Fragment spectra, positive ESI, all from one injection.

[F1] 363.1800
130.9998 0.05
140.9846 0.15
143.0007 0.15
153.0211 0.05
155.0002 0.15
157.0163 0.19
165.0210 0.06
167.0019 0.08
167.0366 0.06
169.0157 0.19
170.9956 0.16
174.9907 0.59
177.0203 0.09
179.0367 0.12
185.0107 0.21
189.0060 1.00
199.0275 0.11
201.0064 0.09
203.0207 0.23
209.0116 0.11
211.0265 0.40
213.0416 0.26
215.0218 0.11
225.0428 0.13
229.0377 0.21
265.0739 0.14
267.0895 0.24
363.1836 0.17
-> Reads as metal adduct ion. (p = 0.86). tR 8.0 min.

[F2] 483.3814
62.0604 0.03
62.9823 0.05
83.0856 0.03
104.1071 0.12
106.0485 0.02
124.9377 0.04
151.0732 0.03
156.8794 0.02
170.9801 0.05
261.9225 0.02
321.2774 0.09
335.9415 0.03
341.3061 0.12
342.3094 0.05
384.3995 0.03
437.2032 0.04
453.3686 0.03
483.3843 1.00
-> Tentative composition C30H52NaO3+. This scan alone may not settle the call. tR 7.8 min.

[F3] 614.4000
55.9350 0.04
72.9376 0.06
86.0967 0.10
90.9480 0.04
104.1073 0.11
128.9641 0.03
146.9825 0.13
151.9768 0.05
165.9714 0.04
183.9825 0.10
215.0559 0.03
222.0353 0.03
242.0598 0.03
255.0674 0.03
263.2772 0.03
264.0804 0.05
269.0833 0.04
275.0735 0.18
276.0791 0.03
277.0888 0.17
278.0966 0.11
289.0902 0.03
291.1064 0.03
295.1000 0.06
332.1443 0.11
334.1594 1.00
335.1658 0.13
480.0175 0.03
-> Low-mass fragments fit 104.1073 C5H14NO+, 86.0967 C5H12N+. No confident formula. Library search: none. tR 7.8 min.

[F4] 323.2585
57.0702 0.04 C4H9+
62.0605 0.20
67.0548 0.04 C5H7+
69.0704 0.06 C5H9+
71.0859 0.03 C5H11+
81.0702 0.08 C6H9+
93.0759 0.04
95.0858 0.16 C7H11+
107.0852 0.07 C8H11+
109.1016 0.05 C8H13+
121.1017 0.05 C9H13+
135.1167 0.04 C10H15+
249.9198 0.03
305.2497 0.21
323.2586 1.00 C20H35O3+ precursor
-> Ion formula C20H35O3+; adduct and structure open. (p = 1.00). tR 7.8 min.
Candidates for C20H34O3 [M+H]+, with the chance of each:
- CCCCCc1oc(CCCCCCCCC(=O)O)c(C)c1C (17%)
- 9-(5-hexyl-3-methylfuran-2-yl)nonanoic acid, CCCCCCc1cc(C)c(CCCCCCCCC(=O)O)o1 (6%)
- CCCc1oc(CCCCCCCCCCC(=O)O)c(C)c1C (5%)
- 7-(5-heptyl-3,4-dimethylfuran-2-yl)heptanoic acid, CCCCCCCc1oc(CCCCCCC(=O)O)c(C)c1C (4%)
- something else (68%)

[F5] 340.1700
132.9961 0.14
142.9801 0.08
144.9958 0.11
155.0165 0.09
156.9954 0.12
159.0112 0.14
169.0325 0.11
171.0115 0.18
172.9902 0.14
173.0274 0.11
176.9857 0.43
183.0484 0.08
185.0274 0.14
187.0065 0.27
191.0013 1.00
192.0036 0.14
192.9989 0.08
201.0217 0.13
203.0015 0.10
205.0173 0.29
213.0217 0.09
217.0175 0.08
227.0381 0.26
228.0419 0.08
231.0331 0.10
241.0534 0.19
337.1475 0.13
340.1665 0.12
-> No confident formula. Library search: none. tR 7.8 min.

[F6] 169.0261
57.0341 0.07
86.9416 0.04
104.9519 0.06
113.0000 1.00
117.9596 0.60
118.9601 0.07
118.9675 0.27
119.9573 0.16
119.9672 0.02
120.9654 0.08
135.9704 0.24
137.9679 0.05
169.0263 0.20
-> Ion formula C4H10O5P+; adduct and structure open. This scan alone may not settle the call. Much of the strong signal is not assigned to this ion. tR 8.0 min.

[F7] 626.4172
62.0467 0.03
67.0545 0.04
86.0966 0.21 C5H12N+
86.1013 0.03
95.0858 0.04
104.1071 1.00 C5H14NO+
146.9820 0.20 C2H5NaO4P+
170.8201 0.04
244.1157 0.04
269.0164 0.06
321.6976 0.04
325.2100 0.05
331.1707 0.06
346.1597 0.07
347.1686 0.06
377.1407 0.07
567.3391 0.28
-> Tentative composition C32H62NNaO7P+. Class: Glycerophospholipids. (p = 0.67). tR 7.8 min.

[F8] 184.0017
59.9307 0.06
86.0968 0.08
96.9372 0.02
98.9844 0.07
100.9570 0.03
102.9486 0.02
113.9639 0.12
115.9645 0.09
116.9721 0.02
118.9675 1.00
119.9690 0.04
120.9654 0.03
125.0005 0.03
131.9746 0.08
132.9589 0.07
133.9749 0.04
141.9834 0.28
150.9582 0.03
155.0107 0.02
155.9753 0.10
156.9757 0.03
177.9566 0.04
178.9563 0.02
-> Reads as inorganic or metal-containing ion. (p = 0.80). tR 8.0 min.

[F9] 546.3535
57.0704 0.02
86.0967 0.22 C5H12N+
104.1071 1.00 C5H14NO+
105.1105 0.03
146.9821 0.32 C2H5NaO4P+
341.3053 0.11 C21H41O3+
487.2798 0.43 C23H45NaO7P+ loss of C3H9N
488.2820 0.03
546.3546 0.15 C26H54NNaO7P+ precursor
-> C26H54NNaO7P+; most likely C26H54NO7P as [M+Na]+. No structure assigned. Class: Glycerophospholipids. (p = 0.97). tR 7.9 min.

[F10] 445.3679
69.0703 0.13 C5H9+
97.1015 0.07 C7H13+
165.0391 0.06
165.0914 1.00 C10H13O2+
183.0414 0.08
191.1078 0.07 C12H15O2+
359.0137 0.07
369.7128 0.07
394.9836 0.06
-> C29H49O3+; most likely C29H48O3 as [M+H]+. No structure assigned. (p = 0.72). tR 8.0 min.
Candidates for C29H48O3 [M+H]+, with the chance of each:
- Cc1c(C)c2c(c(C)c1O)CC(=O)C(C)(CCCC(C)CCCC(C)CCCC(C)C)O2 (13%)
- Cc1c(C)c2c(c(C)c1O)CCC(C)(CCCC(C)CCCC(C)CCCC1(C)CO1)O2 (in silico) (3%)
- something else (84%)

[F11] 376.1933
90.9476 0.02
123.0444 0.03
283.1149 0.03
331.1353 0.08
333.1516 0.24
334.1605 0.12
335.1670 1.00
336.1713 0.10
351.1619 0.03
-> Ranked ion formulas (unconfirmed): C21H30NO3S+ (68% of fragment height). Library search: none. tR 7.8 min.

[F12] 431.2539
113.0001 0.08
134.9818 0.17 CH5NaO4P+
151.0753 0.04 C9H11O2+
169.0263 0.20
191.0079 0.16 C4H9NaO5P+
229.9696 0.03
325.8763 0.04
337.2700 0.08
431.2543 1.00 C20H41NaO6P+ precursor
-> Tentative composition C20H41NaO6P+. (p = 0.54). tR 7.9 min.
Candidates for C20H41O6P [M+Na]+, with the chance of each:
- CCCCCCCCCCCCCCCC1OCC(COP(=O)(O)OC)O1 (in silico) (13%)
- something else (87%)

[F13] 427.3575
57.0705 0.05 C4H9+
69.0703 0.21 C5H9+
81.0701 0.09 C6H9+
83.0857 0.12 C6H11+
85.0288 0.03
95.0854 0.03
97.1012 0.04 C7H13+
111.1168 0.04
120.0813 0.04
124.0526 0.03
139.1141 0.02
149.0965 0.10 C10H13O+
151.0760 0.03
159.0549 0.03
163.1131 0.03
165.0913 1.00 C10H13O2+
166.0958 0.03
177.0918 0.05 C11H13O2+
179.1064 0.03
191.1067 0.06 C12H15O2+
203.1069 0.06 C13H15O2+
205.1227 0.13 C13H17O2+
394.3240 0.03
400.4149 0.03
427.3583 0.14 C29H47O2+ precursor
-> C29H47O2+; most likely C29H46O2 as [M+H]+. No structure assigned. (p = 0.83). tR 7.9 min.
Candidates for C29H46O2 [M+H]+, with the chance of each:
- CC(C)=CCCC(C)=CCCC(C)CCCC1(C)CCc2c(C)c(O)c(C)c(C)c2O1 (49%)
- something else (51%)

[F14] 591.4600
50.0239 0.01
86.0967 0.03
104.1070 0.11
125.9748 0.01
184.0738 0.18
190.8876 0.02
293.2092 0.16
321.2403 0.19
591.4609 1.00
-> Low-mass fragments fit 104.1070 C5H14NO+, 86.0967 C5H12N+. No confident formula. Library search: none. tR 7.9 min.

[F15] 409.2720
55.0547 0.02
57.0340 0.09 C3H5O+
57.0704 0.08 C4H9+
69.0704 0.09 C5H9+
71.0859 0.06 C5H11+
81.0701 0.02
83.0858 0.09 C6H11+
85.1013 0.04 C6H13+
95.0857 0.05 C7H11+
97.1013 0.11 C7H13+
111.1169 0.05 C8H15+
112.9999 0.80 CH6O4P+
169.0263 1.00 C4H10O5P+
-> C20H42O6P+; most likely C20H41O6P as [M+H]+. No structure assigned. (p = 0.90). tR 7.9 min.
Candidates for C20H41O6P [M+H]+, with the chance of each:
- CCCCCCCCCCCCCCCC1OCC(COP(=O)(O)OC)O1 (in silico) (19%)
- something else (81%)

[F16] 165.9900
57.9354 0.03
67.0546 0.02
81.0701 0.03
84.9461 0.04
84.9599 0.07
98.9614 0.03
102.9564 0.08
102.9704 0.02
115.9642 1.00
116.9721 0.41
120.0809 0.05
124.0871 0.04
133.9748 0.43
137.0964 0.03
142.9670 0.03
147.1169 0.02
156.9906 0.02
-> Reads as inorganic or metal-containing ion. (p = 0.80). tR 7.8 min.

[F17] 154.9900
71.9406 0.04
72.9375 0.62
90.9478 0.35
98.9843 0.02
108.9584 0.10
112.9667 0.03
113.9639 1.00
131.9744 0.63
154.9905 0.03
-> Reads as inorganic or metal-containing ion. (p = 0.80). tR 8.0 min.

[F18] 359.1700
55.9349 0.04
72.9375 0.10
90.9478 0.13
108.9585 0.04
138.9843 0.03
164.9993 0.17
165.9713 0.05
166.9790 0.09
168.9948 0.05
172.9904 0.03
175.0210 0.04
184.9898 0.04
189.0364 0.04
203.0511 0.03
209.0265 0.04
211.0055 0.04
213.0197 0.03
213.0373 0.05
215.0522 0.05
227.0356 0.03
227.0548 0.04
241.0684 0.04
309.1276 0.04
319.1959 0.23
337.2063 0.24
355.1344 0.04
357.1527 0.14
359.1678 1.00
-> Likely iron adduct ion: FeC17H35O2S+. This scan alone may not settle the call. (p = 0.82). tR 7.8 min.

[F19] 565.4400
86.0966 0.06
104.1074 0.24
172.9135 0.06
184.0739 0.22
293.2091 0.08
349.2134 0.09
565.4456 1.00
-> Low-mass fragments fit 104.1074 C5H14NO+, 86.0966 C5H12N+. No confident formula. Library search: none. tR 7.8 min.

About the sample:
Organism: Mus musculus
Mass spectrometer: Q Exactive
Preparation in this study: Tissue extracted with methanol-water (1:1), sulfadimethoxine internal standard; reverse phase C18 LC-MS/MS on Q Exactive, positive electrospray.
Study design: Mice received a single intraperitoneal dose of ampicillin, vancomycin or PBS control, and gut and other organ samples were collected 1 or 6 days later. The study examines how antibiotics alter the metabolome across body sites. These plates cover gut samples.
Method: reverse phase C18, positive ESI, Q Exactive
Extract: methanol-water (1:1)
Dataset: ABX 3D Mouse Plates 1-16
MassIVE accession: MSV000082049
